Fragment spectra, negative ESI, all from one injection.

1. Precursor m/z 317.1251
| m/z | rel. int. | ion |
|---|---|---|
| 299.2025 | 55 |  |
| 271.1192 | 12 | C13H19O6- (CH2O2 lost) |
| 255.2119 | 54 |  |
| 208.1110 | 23 | C12H16O3-• |
| 207.1028 | 22 | C12H15O3- (C2H6O5 lost) |
| 179.1081 | 100 | C11H15O2- (C3H6O6 lost) |
| 167.1084 | 14 | C10H15O2- (C4H6O6 lost) |
| 163.1136 | 12 | C11H15O- (C3H6O7 lost) |
| 135.1182 | 20 | C10H15- (C4H6O8 lost) |
| 59.0141 | 38 | C2H3O2- |
Call: Best ion formula, uncertain: C14H21O8-. This ion alone may not settle the call. The spectrum may be mixed. Elutes at 3.5 min. Energy setting: 28.

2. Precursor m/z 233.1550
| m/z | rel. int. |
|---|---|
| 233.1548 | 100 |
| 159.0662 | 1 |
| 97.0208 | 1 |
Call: Best ion formula, uncertain: C15H21O2-. This scan alone may not settle the call. Elutes at 3.5 min. Energy setting: 28.

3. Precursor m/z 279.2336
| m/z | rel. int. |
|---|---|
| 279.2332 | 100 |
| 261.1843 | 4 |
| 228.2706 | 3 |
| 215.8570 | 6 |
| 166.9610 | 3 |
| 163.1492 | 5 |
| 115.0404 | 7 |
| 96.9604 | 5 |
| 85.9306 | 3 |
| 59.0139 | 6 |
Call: Best ion formula, uncertain: C18H31O2-. Elutes at 3.5 min. Energy setting: 28.

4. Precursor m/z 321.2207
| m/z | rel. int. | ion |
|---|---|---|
| 321.2204 | 100 | precursor |
| 275.1467 | 5 |  |
| 246.8283 | 2 |  |
| 218.0243 | 3 |  |
| 209.0952 | 13 | C8H18O4P- (C8H16 lost) |
| 170.9165 | 3 |  |
| 78.9587 | 43 | O3P- |
| 73.0290 | 3 |  |
| 65.9833 | 2 |  |
| 63.9392 | 2 |  |
Call: Ion C16H34O4P-, likely [M-H]- of C16H35O4P; structure open. Class: Organic phosphoric acids and derivatives. Elutes at 3.6 min. Energy setting: 28.
Possible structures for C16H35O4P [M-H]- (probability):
- Bis(2-ethylhexyl) phosphate, CCCCC(CC)COP(=O)(O)OCC(CC)CCCC: 15%
- hexadecyl dihydrogen phosphate, CCCCCCCCCCCCCCCCOP(=O)(O)O: 6%
- dioctyl hydrogen phosphate, CCCCCCCCOP(=O)(O)OCCCCCCCC: 5%
- none of these: 74%

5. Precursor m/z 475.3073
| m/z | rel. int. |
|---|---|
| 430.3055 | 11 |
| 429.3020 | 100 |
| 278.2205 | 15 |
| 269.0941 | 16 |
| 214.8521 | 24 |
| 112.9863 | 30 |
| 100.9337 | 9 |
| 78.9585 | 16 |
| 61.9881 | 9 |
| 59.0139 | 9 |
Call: Best ion formula, uncertain: C28H43O6-. The spectrum may be mixed. Elutes at 3.6 min. Energy setting: 28.

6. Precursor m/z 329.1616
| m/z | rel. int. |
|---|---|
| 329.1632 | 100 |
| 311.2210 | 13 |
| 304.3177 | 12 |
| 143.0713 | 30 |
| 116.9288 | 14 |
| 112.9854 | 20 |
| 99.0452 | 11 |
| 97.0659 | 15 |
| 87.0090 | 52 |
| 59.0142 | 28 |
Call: Formula candidates: C16H25O7- (score 0.52, explains 43%); C17H21N4O3- (score 0.09, explains 43%). Assuming C16H25O7-: fragment formulas: 143.0713 C7H11O3-, 99.0452 C5H7O2-, 97.0659 C6H9O-, 87.0090 C3H3O3-, 59.0142 C2H3O2-. The spectrum may be mixed. Elutes at 3.6 min. Energy setting: 28.

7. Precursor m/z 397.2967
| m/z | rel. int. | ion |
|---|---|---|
| 397.2986 | 100 | precursor |
| 300.9640 | 15 |  |
| 294.1342 | 9 |  |
| 112.9861 | 17 |  |
| 99.9258 | 8 |  |
| 87.0088 | 9 | C3H3O3- |
| 76.9332 | 8 |  |
| 59.0142 | 58 | C2H3O2- |
Call: Best ion formula, uncertain: C23H41O5-. This scan alone may not settle the call. The spectrum may be mixed. Elutes at 3.6 min. Energy setting: 28.

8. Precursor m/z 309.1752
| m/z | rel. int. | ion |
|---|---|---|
| 309.1749 | 100 | precursor |
| 300.9592 | 1 |  |
| 291.1974 | 2 |  |
| 260.0872 | 1 |  |
| 219.1742 | 1 |  |
| 215.0589 | 1 |  |
| 185.1182 | 1 | C10H17O3- (C4H12O2S lost) |
| 122.9754 | 1 | C2H3O4S- (C12H26O lost) |
| 96.9604 | 12 | HO4S- |
Call: [M-H]- of C14H30O5S; probably C12-ae1s (tentative), CCCCCCCCCCCCOCCOS(=O)(=O)O or a near isomer. Class: Organic sulfuric acids and derivatives. Elutes at 3.6 min. Energy setting: 28.
Possible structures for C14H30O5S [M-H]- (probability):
- C12-ae1s (tentative), CCCCCCCCCCCCOCCOS(=O)(=O)O: 78%
- none of these: 22%

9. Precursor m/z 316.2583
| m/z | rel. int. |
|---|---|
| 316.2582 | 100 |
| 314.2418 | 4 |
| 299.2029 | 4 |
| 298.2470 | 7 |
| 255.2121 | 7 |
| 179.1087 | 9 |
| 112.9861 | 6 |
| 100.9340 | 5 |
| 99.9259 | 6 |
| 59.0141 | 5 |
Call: Best ion formula, uncertain: C18H35O4-. What was isolated is the M+1 isotope of that ion. Elutes at 3.6 min. Energy setting: 28.

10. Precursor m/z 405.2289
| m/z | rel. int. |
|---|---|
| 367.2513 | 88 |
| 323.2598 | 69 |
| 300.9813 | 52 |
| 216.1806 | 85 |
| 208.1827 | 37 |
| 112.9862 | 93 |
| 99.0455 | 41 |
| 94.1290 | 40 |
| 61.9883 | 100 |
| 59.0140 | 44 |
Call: Best ion formula, uncertain: C23H33O6-. This ion alone may not settle the call. Some main peaks are unassigned, so the spectrum may be mixed. Elutes at 3.6 min. Energy setting: 28.

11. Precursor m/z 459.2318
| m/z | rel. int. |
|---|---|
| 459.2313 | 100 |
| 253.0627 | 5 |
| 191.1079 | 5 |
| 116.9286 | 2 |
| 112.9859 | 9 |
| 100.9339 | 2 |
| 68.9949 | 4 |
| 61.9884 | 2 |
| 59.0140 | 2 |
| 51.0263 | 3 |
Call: Small ions: 59.0140 C2H3O2-. Elutes at 3.6 min. Energy setting: 28.

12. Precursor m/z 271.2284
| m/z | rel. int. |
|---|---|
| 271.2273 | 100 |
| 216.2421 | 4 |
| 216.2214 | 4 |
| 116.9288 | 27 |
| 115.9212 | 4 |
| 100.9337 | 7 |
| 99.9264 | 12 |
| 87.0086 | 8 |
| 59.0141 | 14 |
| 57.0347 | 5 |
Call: Composition C16H31O3-; not identified further. This scan alone may not settle the call. The spectrum may be mixed. Elutes at 3.6 min. Energy setting: 28.

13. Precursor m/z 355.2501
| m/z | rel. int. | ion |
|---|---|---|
| 355.2487 | 37 | precursor |
| 337.2776 | 15 |  |
| 311.2598 | 25 | C19H35O3- (CO2 lost) |
| 297.2454 | 27 |  |
| 295.2287 | 100 | C18H31O3- (C2H4O2 lost) |
| 116.9289 | 25 |  |
| 99.9265 | 28 |  |
| 87.0087 | 25 | C3H3O3- |
| 73.0290 | 16 | C3H5O2- |
| 59.0141 | 25 | C2H3O2- |
Call: Composition C20H35O5-; not identified further. This scan alone may not settle the call. The spectrum may be mixed. Elutes at 3.6 min. Energy setting: 28.

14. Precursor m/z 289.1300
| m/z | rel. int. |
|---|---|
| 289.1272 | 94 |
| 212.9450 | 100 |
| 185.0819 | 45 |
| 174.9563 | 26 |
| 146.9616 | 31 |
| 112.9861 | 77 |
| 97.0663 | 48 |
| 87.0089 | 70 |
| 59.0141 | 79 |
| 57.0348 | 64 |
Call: Small ions: 97.0663 C6H9O-, 87.0089 C3H3O3-, 59.0141 C2H3O2-, 57.0348 C3H5O-. Elutes at 3.6 min. Energy setting: 28.

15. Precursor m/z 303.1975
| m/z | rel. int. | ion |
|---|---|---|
| 303.1967 | 63 | precursor |
| 257.1021 | 21 |  |
| 241.1959 | 28 | C18H25- (CH2O3 lost) |
| 233.1523 | 16 |  |
| 115.0401 | 28 | C5H7O3- (C14H20 lost) |
| 101.0248 | 100 | C4H5O3- |
| 87.0086 | 19 | C3H3O3- |
| 71.0497 | 58 | C4H7O- |
| 59.0142 | 29 | C2H3O2- |
| 57.0348 | 24 | C3H5O- |
Call: Best ion formula, uncertain: C19H27O3-. The spectrum may be mixed. Elutes at 3.6 min. Energy setting: 28.

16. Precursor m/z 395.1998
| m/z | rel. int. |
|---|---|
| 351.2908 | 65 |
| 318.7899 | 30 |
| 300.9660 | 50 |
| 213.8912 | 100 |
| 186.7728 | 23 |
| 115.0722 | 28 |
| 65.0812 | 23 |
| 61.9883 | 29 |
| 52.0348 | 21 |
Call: Best ion formula, uncertain: C22H32ClO4-. This ion alone may not settle the call. Some main peaks are unassigned, so the spectrum may be mixed. The spectrum may be mixed. Elutes at 3.6 min. Energy setting: 28.

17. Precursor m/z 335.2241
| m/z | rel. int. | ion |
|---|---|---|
| 335.2238 | 100 | precursor |
| 317.2123 | 48 | C20H29O3- (H2O lost) |
| 300.9684 | 42 |  |
| 213.7524 | 51 |  |
| 163.1499 | 40 | C12H19- (C8H12O4 lost) |
| 155.0723 | 34 | C8H11O3- (C12H20O lost) |
| 83.0500 | 23 | C5H7O- |
| 73.0287 | 26 | C3H5O2- |
| 59.0140 | 44 | C2H3O2- |
| 57.0347 | 23 | C3H5O- |
Call: Best ion formula, uncertain: C20H31O4-. Elutes at 3.7 min. Energy setting: 28.

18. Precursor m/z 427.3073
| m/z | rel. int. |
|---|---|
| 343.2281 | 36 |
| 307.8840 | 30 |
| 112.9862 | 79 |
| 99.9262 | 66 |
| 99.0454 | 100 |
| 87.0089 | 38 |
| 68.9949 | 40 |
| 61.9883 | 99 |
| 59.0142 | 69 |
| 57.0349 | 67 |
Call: Best ion formula, uncertain: C24H43O6-. This ion alone may not settle the call. Elutes at 3.7 min. Energy setting: 28.

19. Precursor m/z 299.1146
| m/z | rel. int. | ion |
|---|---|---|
| 299.1141 | 85 | precursor |
| 281.2125 | 58 |  |
| 281.1795 | 28 |  |
| 237.2237 | 38 |  |
| 116.9293 | 29 |  |
| 112.9858 | 39 |  |
| 97.0659 | 32 | C6H9O- |
| 87.0089 | 100 | C3H3O3- |
| 59.0142 | 58 | C2H3O2- |
| 57.0348 | 65 | C3H5O- |
Call: Best ion formula, uncertain: C14H19O7-. This ion alone may not settle the call. The spectrum may be mixed. Elutes at 3.7 min. Energy setting: 28.

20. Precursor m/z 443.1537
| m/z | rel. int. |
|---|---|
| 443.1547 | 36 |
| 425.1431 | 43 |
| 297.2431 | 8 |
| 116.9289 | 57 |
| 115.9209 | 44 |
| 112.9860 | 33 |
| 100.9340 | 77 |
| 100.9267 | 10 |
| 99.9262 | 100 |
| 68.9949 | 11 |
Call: Best ion formula, uncertain: C18H26F3O9-. This ion alone may not settle the call. Some main peaks are unassigned, so the spectrum may be mixed. Elutes at 3.7 min. Energy setting: 28.

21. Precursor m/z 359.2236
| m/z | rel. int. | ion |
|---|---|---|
| 359.2213 | 39 | precursor |
| 300.9646 | 35 |  |
| 214.2249 | 66 |  |
| 141.0561 | 48 | C7H9O3- |
| 112.9856 | 60 |  |
| 97.0660 | 49 | C6H9O- |
| 87.0087 | 45 | C3H3O3- |
| 83.0499 | 100 | C5H7O- |
| 59.0139 | 85 | C2H3O2- |
| 57.0347 | 39 | C3H5O- |
Call: Best ion formula, uncertain: C22H31O4-. This scan alone may not settle the call. Elutes at 3.7 min. Energy setting: 28.

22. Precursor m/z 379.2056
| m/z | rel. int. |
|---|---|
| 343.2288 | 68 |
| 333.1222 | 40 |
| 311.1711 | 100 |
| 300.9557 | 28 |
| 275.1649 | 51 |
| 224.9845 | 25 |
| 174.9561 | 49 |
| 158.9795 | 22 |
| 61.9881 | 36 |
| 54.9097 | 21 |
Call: Best ion formula, uncertain: C22H32ClO3-. This scan alone may not settle the call. Some main peaks are unassigned, so the spectrum may be mixed. Elutes at 3.7 min. Energy setting: 28.

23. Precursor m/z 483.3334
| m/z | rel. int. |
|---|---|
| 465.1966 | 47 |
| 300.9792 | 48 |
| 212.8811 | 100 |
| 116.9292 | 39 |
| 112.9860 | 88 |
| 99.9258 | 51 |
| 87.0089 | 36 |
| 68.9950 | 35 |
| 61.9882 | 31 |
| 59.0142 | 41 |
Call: Best ion formula, uncertain: C27H47O7-. This scan alone may not settle the call. Some main peaks are unassigned, so the spectrum may be mixed. The spectrum may be mixed. Elutes at 3.7 min. Energy setting: 28.

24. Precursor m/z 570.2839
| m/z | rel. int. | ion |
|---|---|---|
| 570.2834 | 23 | precursor |
| 483.2501 | 20 |  |
| 300.9560 | 9 |  |
| 171.0062 | 8 | C3H8O6P- |
| 152.9962 | 100 | C3H6O5P- |
| 112.9856 | 11 |  |
| 100.9337 | 6 |  |
| 87.0086 | 6 | C3H3O3- |
| 78.9586 | 20 | O3P- |
| 61.9882 | 12 |  |
Call: Best ion formula, uncertain: C28H45NO9P-. Elutes at 3.7 min. Energy setting: 28.

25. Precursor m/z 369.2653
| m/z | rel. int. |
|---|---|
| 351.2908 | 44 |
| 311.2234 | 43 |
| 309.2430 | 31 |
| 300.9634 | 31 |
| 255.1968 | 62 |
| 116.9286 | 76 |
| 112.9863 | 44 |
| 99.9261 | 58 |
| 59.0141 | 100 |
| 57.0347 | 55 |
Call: Mass differences fit C2H4O2 to 309.2430. Small ions: 59.0141 C2H3O2-, 57.0347 C3H5O-. The spectrum may be mixed. Elutes at 3.7 min. Energy setting: 28.

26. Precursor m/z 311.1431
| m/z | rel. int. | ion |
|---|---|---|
| 300.9579 | 5 |  |
| 293.2133 | 27 |  |
| 275.1655 | 100 | C17H23O3- (HCl lost) |
| 267.2328 | 9 |  |
| 249.2223 | 7 |  |
| 231.1768 | 5 | C16H23O- (CHClO2 lost) |
| 215.1389 | 6 |  |
| 184.0199 | 14 |  |
| 183.0129 | 8 |  |
| 174.9568 | 9 |  |
Call: Ion C17H24ClO3-, likely [M+Cl]- of C17H24O3; structure open. This ion alone may not settle the call. The spectrum may be mixed. Elutes at 3.7 min. Energy setting: 28.

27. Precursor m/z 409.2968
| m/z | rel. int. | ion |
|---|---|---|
| 409.2958 | 91 | precursor |
| 366.3087 | 9 |  |
| 365.3070 | 100 | C23H41O3- (CO2 lost) |
| 363.2025 | 12 |  |
| 300.9810 | 7 |  |
| 300.9470 | 5 |  |
| 213.1591 | 18 |  |
| 112.9860 | 6 |  |
| 64.0601 | 3 |  |
| 57.0349 | 5 | C3H5O- |
Call: Ion C24H41O5-, likely [M-H]- of C24H42O5; structure open. Elutes at 3.8 min. Energy setting: 28.
Possible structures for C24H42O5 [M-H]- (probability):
- CCCCCCCCCCCCCCCCCC(O)=C1C(=O)OC(C)(C)OC1=O: 4%
- CCCCC(CC)CC1(C(=O)O)CC2OC2CC1(CC(CC)CCCC)C(=O)O: 4%
- CCCCC(CC)CC1(C(=O)O)CCC2OC2C1(CC(CC)CCCC)C(=O)O: 4%
- none of these: 88%

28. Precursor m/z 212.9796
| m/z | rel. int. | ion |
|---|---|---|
| 169.1236 | 6 |  |
| 169.0878 | 5 |  |
| 168.9897 | 100 | C3F7- (CO2 lost) |
| 151.1130 | 5 |  |
| 139.1126 | 3 |  |
| 125.0971 | 3 |  |
| 118.9245 | 11 |  |
Call: [M-H]- of C4HF7O2; probably PFBA, O=C(O)C(F)(F)C(F)(F)C(F)(F)F or a near isomer. Class: Alkyl halides. Elutes at 3.8 min. Energy setting: 28.
Possible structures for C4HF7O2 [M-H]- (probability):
- PFBA, O=C(O)C(F)(F)C(F)(F)C(F)(F)F: 48%
- none of these: 52%

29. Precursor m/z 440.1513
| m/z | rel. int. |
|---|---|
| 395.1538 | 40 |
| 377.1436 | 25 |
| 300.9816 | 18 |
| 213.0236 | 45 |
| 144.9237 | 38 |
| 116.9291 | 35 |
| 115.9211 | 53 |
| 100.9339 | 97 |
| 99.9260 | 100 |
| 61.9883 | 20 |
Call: Not annotated. Elutes at 3.8 min. Energy setting: 28.

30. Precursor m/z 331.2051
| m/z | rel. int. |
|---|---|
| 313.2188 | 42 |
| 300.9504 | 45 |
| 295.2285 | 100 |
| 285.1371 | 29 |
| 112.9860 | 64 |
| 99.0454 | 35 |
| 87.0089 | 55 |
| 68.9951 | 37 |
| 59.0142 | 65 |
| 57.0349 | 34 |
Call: Best ion formula, uncertain: C18H32ClO3-. This scan alone may not settle the call. The spectrum may be mixed. Elutes at 3.8 min. Energy setting: 28.

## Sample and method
Species: Mus musculus
MS platform: Thermo Q Exactive HF hybrid Orbitrap
Study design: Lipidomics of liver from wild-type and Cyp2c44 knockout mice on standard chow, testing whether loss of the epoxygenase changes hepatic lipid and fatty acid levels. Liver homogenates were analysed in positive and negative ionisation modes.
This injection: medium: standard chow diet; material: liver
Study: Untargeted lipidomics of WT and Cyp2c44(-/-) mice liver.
